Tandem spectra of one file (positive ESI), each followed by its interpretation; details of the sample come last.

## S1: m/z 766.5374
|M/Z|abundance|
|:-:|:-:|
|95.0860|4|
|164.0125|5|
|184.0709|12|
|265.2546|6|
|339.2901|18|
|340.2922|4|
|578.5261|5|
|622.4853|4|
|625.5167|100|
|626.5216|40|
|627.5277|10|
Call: The ion is C43H77NO8P+. Eluted at 9.4 min.

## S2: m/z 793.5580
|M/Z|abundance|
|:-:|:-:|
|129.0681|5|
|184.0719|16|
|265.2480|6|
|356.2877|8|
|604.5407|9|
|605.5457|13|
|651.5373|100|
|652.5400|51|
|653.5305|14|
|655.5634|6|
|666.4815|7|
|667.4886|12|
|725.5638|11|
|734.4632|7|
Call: Ion formula probably C45H79NO8P+. Likely class: Glycerophospholipids. The selected precursor is its M+1 isotope peak. Eluted at 9.6 min.

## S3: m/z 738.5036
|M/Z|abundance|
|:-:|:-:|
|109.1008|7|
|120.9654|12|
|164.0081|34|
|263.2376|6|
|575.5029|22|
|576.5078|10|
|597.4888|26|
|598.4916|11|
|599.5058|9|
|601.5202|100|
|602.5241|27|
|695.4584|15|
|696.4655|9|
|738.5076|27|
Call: Ion formula probably C39H74NNaO8P+. Likely class: Glycerophospholipids. Eluted at 9.7 min.
Annotated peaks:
- 738.5076 C39H74NNaO8P+ (precursor)
- 263.2376 C18H31O+
- 164.0081 C2H8NNaO4P+
- 109.1008 C8H13+

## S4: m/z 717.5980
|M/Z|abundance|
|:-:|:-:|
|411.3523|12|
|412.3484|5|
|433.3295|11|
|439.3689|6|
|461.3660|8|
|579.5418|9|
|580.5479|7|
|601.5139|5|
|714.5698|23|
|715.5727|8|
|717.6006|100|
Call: The ion is C43H82NaO6+. Eluted at 12.7 min.

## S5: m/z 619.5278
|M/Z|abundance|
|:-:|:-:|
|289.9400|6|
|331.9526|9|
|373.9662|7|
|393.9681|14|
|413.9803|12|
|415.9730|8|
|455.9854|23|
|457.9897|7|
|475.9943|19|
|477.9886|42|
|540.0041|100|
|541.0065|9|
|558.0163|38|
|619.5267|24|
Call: Ion formula probably C39H71O5+. Some main peaks are unassigned, so the spectrum may be mixed. Eluted at 11.1 min.

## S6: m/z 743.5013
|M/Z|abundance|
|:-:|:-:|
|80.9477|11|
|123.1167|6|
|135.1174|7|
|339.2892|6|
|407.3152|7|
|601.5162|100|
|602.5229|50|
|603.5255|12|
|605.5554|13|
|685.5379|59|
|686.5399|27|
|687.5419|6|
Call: No confident match or formula. Eluted at 10.8 min.

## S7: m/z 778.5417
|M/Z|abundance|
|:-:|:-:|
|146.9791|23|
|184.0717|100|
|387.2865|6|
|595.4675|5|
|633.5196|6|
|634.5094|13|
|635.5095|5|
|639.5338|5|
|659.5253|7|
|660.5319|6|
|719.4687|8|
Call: The ion is C44H77NO8P+. Eluted at 10.2 min.

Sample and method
MS platform: maXis
Sample metadata: method: C18 reverse phase, positive ESI, maXis Impact; run type: blank
Title: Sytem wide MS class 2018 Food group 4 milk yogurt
